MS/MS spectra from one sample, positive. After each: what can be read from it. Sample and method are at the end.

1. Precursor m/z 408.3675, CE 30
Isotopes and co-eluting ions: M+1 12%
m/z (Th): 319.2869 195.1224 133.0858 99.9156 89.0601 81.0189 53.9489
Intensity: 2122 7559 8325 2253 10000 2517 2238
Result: [M+NH4]+ of C22H46O5; a weak lead is 2-[2-[2-(2-tetradecoxyethoxy)ethoxy]ethoxy]ethanol, CCCCCCCCCCCCCCOCCOCCOCCOCCO or something close to it. Class: Organooxygen compounds. tR 444 s.
Possible structures for C22H46O5 [M+NH4]+ (probability): 2-[2-[2-(2-tetradecoxyethoxy)ethoxy]ethoxy]ethanol, CCCCCCCCCCCCCCOCCOCCOCCOCCO: 0.36; not listed: 0.64
Peaks: 81.0189 CH5O4+; 195.1224 C8H19O5+

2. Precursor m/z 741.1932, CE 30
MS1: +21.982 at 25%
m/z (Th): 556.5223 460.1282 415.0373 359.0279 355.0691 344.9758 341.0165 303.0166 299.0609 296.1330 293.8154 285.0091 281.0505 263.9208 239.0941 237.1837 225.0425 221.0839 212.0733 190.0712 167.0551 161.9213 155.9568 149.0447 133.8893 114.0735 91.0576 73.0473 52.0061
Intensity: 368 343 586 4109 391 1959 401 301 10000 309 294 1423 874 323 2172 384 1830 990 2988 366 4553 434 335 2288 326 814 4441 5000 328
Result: Reads as siloxane background ion. tR 444 s.

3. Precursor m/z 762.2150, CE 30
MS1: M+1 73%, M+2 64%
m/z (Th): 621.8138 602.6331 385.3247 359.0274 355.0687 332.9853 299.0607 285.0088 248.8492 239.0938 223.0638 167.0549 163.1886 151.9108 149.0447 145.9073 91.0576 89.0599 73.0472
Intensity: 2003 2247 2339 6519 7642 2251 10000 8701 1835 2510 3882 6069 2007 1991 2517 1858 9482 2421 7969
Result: Reads as siloxane background ion. tR 444 s.

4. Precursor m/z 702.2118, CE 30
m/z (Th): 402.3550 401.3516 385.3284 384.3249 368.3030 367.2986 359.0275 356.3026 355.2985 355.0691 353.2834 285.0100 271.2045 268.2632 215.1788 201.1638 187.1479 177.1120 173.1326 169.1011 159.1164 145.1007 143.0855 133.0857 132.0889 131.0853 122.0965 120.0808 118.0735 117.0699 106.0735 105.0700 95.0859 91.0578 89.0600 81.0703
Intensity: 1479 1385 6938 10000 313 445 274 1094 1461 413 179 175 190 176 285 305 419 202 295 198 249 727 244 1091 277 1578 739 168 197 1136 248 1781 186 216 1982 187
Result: Small ions: 133.0857 C6H13O3+, 131.0853 C10H11+, 122.0965 C8H12N+, 117.0699 C9H9+, 105.0700 C8H9+, 89.0600 C4H9O2+. Often a marker: 89.0600 (polyethylene glycol unit); isomers are possible. The spectrum may be mixed. tR 445 s.

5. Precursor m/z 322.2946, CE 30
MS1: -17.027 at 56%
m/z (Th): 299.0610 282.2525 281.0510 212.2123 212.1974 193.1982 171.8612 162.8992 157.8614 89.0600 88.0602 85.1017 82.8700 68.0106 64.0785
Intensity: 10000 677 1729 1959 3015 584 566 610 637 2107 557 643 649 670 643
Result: Small ions: 89.0600 C4H9O2+, 85.1017 C6H13+. Often a marker: 89.0600 (polyethylene glycol unit); isomers are possible. tR 445 s.

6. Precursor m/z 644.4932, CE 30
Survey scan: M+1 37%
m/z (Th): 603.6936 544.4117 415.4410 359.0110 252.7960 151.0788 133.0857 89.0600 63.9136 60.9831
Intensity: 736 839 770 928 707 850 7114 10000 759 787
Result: [M+NH4]+ of C32H66O11; a weak lead is CCCCCCCCCCCCOCCOCCOCCOCCOCCOCCOCCOCCOCCOCCO or something close to it. Class: Organooxygen compounds. tR 445 s.
Possible structures for C32H66O11 [M+NH4]+ (probability): CCCCCCCCCCCCOCCOCCOCCOCCOCCOCCOCCOCCOCCOCCO: 0.60; not listed: 0.40
Peaks: 89.0600 C4H9O2+; 133.0857 C6H13O3+

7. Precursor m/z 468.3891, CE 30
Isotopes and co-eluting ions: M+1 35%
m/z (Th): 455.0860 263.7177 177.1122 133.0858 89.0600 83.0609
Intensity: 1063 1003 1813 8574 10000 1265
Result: Likely formula C24H50O7 ([M+NH4]+, ion C24H54NO7+). Class: Organooxygen compounds. tR 445 s.
Possible structures for C24H50O7 [M+NH4]+ (probability): Hexaethylene glycol monododecyl ether, CCCCCCCCCCCCOCCOCCOCCOCCOCCOCCO: 0.31; not listed: 0.69

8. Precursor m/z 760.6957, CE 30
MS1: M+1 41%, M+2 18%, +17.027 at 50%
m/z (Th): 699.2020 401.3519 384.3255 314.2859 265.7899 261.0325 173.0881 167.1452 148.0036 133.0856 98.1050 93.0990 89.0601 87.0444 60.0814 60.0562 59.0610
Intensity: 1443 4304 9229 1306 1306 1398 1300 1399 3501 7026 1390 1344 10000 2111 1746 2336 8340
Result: Small ions: 133.0856 C6H13O3+, 89.0601 C4H9O2+, 87.0444 C4H7O2+. Often a marker: 133.0856 (polyethylene glycol unit), 89.0601 (polyethylene glycol unit); isomers are possible. tR 444 s.

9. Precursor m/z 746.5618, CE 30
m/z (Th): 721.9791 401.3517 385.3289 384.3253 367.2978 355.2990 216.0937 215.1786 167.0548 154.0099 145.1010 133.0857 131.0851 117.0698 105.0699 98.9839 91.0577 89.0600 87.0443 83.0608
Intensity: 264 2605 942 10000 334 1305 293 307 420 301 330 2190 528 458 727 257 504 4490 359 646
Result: Small ions: 133.0857 C6H13O3+, 105.0699 C8H9+, 89.0600 C4H9O2+, 83.0608 C4H7N2+. Often a marker: 133.0857 (polyethylene glycol unit), 89.0600 (polyethylene glycol unit); isomers are possible. The spectrum may be mixed. tR 444 s.

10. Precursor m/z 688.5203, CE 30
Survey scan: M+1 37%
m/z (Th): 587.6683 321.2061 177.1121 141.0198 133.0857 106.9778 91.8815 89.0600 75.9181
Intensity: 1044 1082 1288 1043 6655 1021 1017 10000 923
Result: [M+NH4]+ of C34H70O12; a weak lead is CCCCCCCCCCCCOCCOCCOCCOCCOCCOCCOCCOCCOCCOCCOCCO or something close to it. Class: Organooxygen compounds. tR 444 s.
Possible structures for C34H70O12 [M+NH4]+ (probability): CCCCCCCCCCCCOCCOCCOCCOCCOCCOCCOCCOCCOCCOCCOCCO: 0.39; not listed: 0.61
Peaks: 89.0600 C4H9O2+; 133.0857 C6H13O3+; 177.1121 C8H17O4+; 321.2061 C19H29O4+

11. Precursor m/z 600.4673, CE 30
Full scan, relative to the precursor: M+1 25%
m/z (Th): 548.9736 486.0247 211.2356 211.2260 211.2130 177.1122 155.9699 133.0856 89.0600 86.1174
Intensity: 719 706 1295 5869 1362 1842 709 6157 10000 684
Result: [M+NH4]+ of C30H62O10; a weak lead is Polidocanol, CCCCCCCCCCCCOCCOCCOCCOCCOCCOCCOCCOCCOCCO or something close to it. Class: Organooxygen compounds. This scan alone may not settle the call. tR 444 s.
Possible structures for C30H62O10 [M+NH4]+ (probability): Polidocanol, CCCCCCCCCCCCOCCOCCOCCOCCOCCOCCOCCOCCOCCO: 0.57; CCCCCCCOCCOCCOCCOCCOCCOCCOCCOCCOCCOCCCCC: 0.04; CCCCCCCCOCCOCCOCCOCCOCCOCCOCCOCCOCCOCCCC: 0.04; CCCCCCOCCOCCOCCOCCOCCOCCOCCOCCOCCOCCCCCC: 0.04; CCCCCCCCCCCCC(O)COCCOCCOCCOCCOCCOCCOCCOCCO: 0.03; not listed: 0.28
Peaks: 89.0600 C4H9O2+; 133.0856 C6H13O3+; 177.1122 C8H17O4+

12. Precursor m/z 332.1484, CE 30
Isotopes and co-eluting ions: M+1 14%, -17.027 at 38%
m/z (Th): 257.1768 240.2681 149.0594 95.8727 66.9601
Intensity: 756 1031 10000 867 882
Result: Tentative composition C18H22NO5+. tR 444 s.
Peaks: 149.0594 C9H9O2+

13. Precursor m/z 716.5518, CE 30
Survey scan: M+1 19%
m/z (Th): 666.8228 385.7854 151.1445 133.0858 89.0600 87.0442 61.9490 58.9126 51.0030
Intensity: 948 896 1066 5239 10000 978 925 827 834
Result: [M+NH4]+ of C36H74O12; a weak lead is CCCCCCCCCCCCCCOCCOCCOCCOCCOCCOCCOCCOCCOCCOCCOCCO or something close to it. Class: Organooxygen compounds. tR 445 s.
Possible structures for C36H74O12 [M+NH4]+ (probability): CCCCCCCCCCCCCCOCCOCCOCCOCCOCCOCCOCCOCCOCCOCCOCCO: 0.35; not listed: 0.65
Peaks: 87.0442 C4H7O2+; 89.0600 C4H9O2+; 133.0858 C6H13O3+

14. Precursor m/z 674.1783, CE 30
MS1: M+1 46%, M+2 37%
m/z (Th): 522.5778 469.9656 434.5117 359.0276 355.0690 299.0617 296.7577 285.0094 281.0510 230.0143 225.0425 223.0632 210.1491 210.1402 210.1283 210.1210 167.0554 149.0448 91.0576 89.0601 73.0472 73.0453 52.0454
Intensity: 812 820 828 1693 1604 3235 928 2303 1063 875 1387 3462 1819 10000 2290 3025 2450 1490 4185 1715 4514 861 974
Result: Small ions: 149.0448 C5H9O5+, 89.0601 C4H9O2+. Often a marker: 89.0601 (polyethylene glycol unit); isomers are possible. tR 443 s.

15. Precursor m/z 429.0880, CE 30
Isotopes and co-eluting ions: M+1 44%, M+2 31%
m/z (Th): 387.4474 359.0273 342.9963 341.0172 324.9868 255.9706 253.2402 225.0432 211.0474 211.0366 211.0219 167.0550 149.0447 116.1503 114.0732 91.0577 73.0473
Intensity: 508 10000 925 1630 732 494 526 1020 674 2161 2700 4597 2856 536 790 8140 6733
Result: Reads as siloxane background ion. tR 443 s.

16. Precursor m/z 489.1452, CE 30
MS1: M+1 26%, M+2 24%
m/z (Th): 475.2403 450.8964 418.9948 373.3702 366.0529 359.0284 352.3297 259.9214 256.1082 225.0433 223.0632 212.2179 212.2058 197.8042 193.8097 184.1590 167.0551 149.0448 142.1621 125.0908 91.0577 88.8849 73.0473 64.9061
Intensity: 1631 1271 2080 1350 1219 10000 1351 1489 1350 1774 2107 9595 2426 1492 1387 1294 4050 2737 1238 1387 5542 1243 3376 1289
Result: Reads as siloxane background ion. This scan alone may not settle the call. tR 445 s.

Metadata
Instrument: Thermo Q Exactive HF-X Orbitrap
Preparation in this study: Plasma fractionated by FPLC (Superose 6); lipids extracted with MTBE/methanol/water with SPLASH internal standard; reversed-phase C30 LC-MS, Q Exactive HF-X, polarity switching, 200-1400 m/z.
Run type: pooled QC
Method: reversed phase C30, polarity switching
Sample metadata: material: Blood (plasma); sample source: Plasma VLDL Fraction; sec fraction: QC Pool
Study: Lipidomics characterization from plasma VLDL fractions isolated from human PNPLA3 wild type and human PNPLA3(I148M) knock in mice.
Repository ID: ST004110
